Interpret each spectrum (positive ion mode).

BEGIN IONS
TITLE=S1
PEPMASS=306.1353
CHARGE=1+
185.1174 95
167.1068 198
149.0963 189 C10H13O+ (C6H8ClN3 lost)
141.0183 59
130.0581 82
129.0547 684
123.0805 80 C8H11O+ (C8H10ClN3 lost)
122.0271 409
121.1013 81 C9H13+ (C7H8ClN3O lost)
121.0649 55 C8H9O+ (C8H12ClN3 lost)
109.0649 999 C7H9O+ (C9H12ClN3 lost)
107.0856 161 C8H11+ (C8H10ClN3O lost)
95.0857 44 C7H11+
95.0492 51 C6H7O+
93.0700 53 C7H9+
86.0966 72 C5H12N+
85.0286 50
76.0760 42 C3H10NO+
END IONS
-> Best ion formula, uncertain: C16H21ClN3O+. The call may need more than this one scan. It comes off at 0.6 min.
Chance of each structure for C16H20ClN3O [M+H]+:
  CC(=O)NCCCC(C)Nc1ccnc2cc(Cl)ccc12 0.15
  something else 0.85

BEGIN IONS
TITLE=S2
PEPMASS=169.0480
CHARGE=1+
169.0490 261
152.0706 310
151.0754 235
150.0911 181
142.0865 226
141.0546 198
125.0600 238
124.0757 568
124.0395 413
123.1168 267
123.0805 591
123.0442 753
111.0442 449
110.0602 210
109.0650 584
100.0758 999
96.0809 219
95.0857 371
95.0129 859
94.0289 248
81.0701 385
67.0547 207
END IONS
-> Small ions: 125.0600 C7H9O2+, 109.0650 C7H9O+, 95.0129 C5H3O2+, 81.0701 C6H9+, 67.0547 C5H7+. It comes off at 0.9 min.

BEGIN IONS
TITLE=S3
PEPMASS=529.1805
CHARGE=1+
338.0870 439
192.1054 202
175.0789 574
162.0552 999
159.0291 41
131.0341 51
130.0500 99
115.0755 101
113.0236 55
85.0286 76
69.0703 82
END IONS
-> Small ions: 130.0500 C5H8NO3+, 113.0236 C5H5O3+, 85.0286 C4H5O2+, 69.0703 C5H9+. It comes off at 1.9 min.

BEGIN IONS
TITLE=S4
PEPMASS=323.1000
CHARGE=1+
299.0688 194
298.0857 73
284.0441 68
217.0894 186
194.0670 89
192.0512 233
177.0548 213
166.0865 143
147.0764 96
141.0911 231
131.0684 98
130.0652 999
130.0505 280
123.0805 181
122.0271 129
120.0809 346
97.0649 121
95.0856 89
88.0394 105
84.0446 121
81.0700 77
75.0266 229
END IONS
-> Ranked ion formulas (unconfirmed): C11H20N2O7P+ (76% of fragment height). Small ions: 147.0764 C5H11N2O3+, 130.0652 C9H8N+, 130.0505 C5H8NO3+, 120.0809 C8H10N+, 95.0856 C7H11+, 88.0394 C3H6NO2+, 84.0446 C4H6NO+, 81.0700 C6H9+. It comes off at 2.1 min.

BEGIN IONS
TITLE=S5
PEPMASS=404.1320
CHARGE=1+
404.1321 118 C18H23NNaO8+ (precursor)
228.0999 999 C12H15NNaO2+ (C6H8O6 lost)
228.0151 136 C8H6NO7+ (C10H17NaO lost)
227.1642 94
209.1537 68 C13H21O2+ (C5H2NNaO6 lost)
193.0862 71 C11H13O3+
191.1430 77 C13H19O+
173.1326 62 C13H17+
151.0755 116 C9H11O2+
133.1013 56 C10H13+
130.0652 40 C9H8N+
END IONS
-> Ion C18H23NNaO8+, likely [M+Na]+ of C18H23NO8; structure open. Another ion of the same compound would help confirm this. It comes off at 2.5 min.

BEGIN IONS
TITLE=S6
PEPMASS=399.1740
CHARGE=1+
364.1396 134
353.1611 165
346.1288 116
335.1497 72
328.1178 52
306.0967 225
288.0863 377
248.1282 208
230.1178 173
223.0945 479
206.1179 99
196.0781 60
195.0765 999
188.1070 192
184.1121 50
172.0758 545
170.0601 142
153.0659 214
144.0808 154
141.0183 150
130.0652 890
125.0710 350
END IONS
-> Small ions: 144.0808 C10H10N+, 130.0652 C9H8N+. It comes off at 2.6 min.

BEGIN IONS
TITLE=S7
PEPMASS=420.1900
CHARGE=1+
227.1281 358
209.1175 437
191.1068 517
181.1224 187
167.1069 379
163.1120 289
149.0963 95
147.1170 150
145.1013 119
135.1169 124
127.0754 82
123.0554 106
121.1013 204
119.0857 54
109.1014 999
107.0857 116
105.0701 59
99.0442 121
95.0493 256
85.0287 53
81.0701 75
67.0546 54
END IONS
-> Small ions: 163.1120 C11H15O+, 147.1170 C11H15+, 145.1013 C11H13+, 135.1169 C10H15+, 121.1013 C9H13+, 119.0857 C9H11+, 109.1014 C8H13+, 107.0857 C8H11+, 105.0701 C8H9+, 99.0442 C5H7O2+, 95.0493 C6H7O+, 85.0287 C4H5O2+, 81.0701 C6H9+, 67.0546 C5H7+. It comes off at 3.0 min.

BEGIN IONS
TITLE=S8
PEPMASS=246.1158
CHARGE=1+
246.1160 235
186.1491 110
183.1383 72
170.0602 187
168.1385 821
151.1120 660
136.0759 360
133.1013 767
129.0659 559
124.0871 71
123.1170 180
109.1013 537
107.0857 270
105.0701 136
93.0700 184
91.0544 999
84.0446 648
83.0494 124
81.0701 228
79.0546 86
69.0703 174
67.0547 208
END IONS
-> Ranked ion formulas (unconfirmed): C11H20NO3S+ (90% of fragment height). If right, neutral C11H19NO3S, [M+H]+. If C11H20NO3S+: assigned ions: 186.1491 C10H20NO2+, 183.1383 C11H19O2+, 168.1385 C10H18NO+, 151.1120 C10H15O+, 136.0759 C8H10NO+, 133.1013 C10H13+, 123.1170 C9H15+, 109.1013 C8H13+, 107.0857 C8H11+, 105.0701 C8H9+, 93.0700 C7H9+, 91.0544 C7H7+, 84.0446 C4H6NO+, 83.0494 C5H7O+, 81.0701 C6H9+, 79.0546 C6H7+, 69.0703 C5H9+, 67.0547 C5H7+. It comes off at 3.8 min.

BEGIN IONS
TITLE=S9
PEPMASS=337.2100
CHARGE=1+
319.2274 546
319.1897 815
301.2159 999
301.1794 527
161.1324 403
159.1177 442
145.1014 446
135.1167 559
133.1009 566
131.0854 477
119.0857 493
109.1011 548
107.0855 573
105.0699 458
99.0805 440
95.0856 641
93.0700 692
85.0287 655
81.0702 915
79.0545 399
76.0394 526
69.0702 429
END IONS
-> Small ions: 135.1167 C10H15+, 133.1009 C10H13+, 131.0854 C10H11+, 119.0857 C9H11+, 109.1011 C8H13+, 107.0855 C8H11+, 105.0699 C8H9+, 95.0856 C7H11+, 93.0700 C7H9+, 85.0287 C4H5O2+, 81.0702 C6H9+, 79.0545 C6H7+, 76.0394 C2H6NO2+, 69.0702 C5H9+. It comes off at 4.1 min.

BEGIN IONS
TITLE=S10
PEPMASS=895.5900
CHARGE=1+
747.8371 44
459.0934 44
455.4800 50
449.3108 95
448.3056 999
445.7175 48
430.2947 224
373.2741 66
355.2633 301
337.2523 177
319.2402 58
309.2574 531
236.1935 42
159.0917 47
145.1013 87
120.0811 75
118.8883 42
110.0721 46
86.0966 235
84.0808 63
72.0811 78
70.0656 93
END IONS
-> Small ions: 145.1013 C11H13+, 120.0811 C8H10N+, 86.0966 C5H12N+, 84.0808 C5H10N+, 72.0811 C4H10N+, 70.0656 C4H8N+. It comes off at 4.2 min.

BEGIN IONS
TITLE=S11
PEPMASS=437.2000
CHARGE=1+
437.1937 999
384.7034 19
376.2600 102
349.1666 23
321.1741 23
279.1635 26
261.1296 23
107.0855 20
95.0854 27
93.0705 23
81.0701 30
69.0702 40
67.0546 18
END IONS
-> Small ions: 107.0855 C8H11+, 95.0854 C7H11+, 93.0705 C7H9+, 81.0701 C6H9+, 69.0702 C5H9+, 67.0546 C5H7+. It comes off at 4.7 min.

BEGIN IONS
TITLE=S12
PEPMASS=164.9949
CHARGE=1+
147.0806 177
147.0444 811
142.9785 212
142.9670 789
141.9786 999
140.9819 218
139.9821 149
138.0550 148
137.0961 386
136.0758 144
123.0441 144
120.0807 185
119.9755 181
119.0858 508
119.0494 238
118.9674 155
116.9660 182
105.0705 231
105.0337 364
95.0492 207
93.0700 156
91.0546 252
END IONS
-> No annotation. It comes off at 8.2 min.

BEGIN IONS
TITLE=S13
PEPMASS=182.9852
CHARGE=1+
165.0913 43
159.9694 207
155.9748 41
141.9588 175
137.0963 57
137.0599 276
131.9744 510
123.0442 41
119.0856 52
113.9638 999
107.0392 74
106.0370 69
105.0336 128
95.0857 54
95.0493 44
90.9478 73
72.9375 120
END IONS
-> Reads as iron adduct ion (FeC5H7N2O2+). This scan alone may not settle the call. It comes off at 9.0 min.

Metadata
Sample origin: Homo sapiens
MS platform: Q Exactive
Sample: extract: methanol; material: urine; clinical group: healthy; method: C18 positive ESI, Q Exactive
Data set: Amerindians UrbanizationGradient
